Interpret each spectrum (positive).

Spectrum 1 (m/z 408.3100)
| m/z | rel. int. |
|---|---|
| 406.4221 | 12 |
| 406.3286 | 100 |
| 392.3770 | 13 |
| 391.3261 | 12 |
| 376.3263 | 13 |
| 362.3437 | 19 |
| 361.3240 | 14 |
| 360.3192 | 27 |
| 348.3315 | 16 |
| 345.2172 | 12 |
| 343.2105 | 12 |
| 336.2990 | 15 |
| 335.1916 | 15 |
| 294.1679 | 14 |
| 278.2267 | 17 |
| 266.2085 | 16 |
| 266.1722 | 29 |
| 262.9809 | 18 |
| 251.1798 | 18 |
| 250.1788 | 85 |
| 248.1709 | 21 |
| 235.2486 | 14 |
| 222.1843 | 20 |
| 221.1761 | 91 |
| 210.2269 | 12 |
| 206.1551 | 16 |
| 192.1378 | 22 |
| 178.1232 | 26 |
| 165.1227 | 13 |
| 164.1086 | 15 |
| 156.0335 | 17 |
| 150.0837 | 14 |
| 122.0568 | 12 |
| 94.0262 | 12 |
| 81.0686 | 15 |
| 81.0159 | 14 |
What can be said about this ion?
Ion formula probably C24H42NO4+. A better scan would help confirm this. RT = 7.8 min

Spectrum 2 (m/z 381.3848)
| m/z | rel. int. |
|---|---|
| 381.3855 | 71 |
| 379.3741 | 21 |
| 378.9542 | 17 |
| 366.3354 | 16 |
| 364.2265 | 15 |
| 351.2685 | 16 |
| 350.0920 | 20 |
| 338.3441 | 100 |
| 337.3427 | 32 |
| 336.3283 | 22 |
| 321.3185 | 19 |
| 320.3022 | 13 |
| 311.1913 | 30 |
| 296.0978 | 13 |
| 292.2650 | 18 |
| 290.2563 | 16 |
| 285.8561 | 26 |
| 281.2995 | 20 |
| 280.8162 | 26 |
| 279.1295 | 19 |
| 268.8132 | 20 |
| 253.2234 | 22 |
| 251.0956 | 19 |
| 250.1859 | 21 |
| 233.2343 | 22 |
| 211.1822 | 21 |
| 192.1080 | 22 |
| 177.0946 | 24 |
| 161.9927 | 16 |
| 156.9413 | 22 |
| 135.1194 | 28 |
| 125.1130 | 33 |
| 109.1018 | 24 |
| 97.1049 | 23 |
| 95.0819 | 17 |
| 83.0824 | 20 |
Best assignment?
Losses from the precursor: C2H7N to 336.3283. By mass alone: 109.1018 C8H13+. Formula: undetermined. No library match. RT = 8.2 min

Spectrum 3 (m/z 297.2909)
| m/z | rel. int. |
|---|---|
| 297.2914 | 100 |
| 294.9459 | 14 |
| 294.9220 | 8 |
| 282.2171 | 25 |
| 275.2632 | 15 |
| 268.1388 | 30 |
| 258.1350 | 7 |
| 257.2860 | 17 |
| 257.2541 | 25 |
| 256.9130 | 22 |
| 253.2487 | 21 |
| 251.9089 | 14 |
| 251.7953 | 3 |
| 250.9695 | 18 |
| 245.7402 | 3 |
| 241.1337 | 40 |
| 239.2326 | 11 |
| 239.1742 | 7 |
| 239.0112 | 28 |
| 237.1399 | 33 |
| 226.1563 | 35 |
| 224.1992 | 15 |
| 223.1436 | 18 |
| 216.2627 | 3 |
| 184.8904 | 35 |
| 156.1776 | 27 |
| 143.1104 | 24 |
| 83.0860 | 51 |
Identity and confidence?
Ion formula probably C18H37N2O+. Much of the strong signal is not assigned to this ion. RT = 8.4 min

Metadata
MS platform: maXis
Study design: Skin swabs from Hadza people and from chimpanzees, plus environmental items such as repellents, were profiled by untargeted LC-MS/MS. The design compares skin of different body sites and species against control blanks.
Run type: blank
Method: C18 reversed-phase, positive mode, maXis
Title: Skin of the Hadza - C18-LC-MS/MS Positive Polarity
Keywords: food, honey, plants, environment
